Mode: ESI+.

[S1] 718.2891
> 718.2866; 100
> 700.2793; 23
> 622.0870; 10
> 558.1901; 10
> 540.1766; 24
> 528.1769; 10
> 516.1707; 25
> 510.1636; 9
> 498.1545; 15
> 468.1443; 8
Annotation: Precursor loses H2O to 700.2793. Tentative formulas, best first: C39H44NO12+, score 0.15. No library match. Retention 2.5 min.

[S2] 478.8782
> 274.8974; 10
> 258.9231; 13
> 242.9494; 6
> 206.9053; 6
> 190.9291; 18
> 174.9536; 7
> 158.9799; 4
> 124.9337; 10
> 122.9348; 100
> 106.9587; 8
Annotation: Likely inorganic or metal-containing ion. (p = 0.80). Retention 1.3 min.

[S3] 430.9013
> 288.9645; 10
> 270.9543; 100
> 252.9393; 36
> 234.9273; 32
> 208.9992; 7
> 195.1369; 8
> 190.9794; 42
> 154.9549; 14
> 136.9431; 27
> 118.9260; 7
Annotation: Likely inorganic or metal-containing ion. (p = 0.80). Retention 4.7 min.

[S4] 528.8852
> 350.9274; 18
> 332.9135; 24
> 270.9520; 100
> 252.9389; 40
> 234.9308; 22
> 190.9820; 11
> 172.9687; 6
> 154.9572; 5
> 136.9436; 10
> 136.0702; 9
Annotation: Likely inorganic or metal-containing ion. (p = 0.80). Retention 4.7 min.

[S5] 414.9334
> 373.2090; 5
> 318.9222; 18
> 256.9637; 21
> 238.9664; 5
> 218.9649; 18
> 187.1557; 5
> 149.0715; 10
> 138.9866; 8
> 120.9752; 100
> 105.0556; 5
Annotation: Likely inorganic or metal-containing ion. (p = 0.80). Retention 4.8 min.

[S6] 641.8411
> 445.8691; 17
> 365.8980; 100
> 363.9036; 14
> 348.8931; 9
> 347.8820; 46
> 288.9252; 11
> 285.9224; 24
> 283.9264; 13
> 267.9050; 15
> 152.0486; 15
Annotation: Likely inorganic or metal-containing ion. This scan alone may not settle the call. (p = 0.78). Retention 4.8 min.

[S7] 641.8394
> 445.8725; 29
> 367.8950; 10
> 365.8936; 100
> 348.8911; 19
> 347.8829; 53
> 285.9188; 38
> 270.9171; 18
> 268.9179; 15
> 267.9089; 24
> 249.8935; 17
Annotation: Likely inorganic or metal-containing ion. (p = 0.80). Retention 4.3 min.

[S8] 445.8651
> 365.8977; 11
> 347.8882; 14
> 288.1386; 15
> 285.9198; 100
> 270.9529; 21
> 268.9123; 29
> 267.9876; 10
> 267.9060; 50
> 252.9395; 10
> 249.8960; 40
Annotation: Likely inorganic or metal-containing ion. This scan alone may not settle the call. (p = 0.73). Retention 4.2 min.

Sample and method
Source given for the study: Colostethus panamansis
Mass spectrometer: maXis
Medium: R2A broth
Extract: ethyl acetate
Setting: dorsal skin
Study: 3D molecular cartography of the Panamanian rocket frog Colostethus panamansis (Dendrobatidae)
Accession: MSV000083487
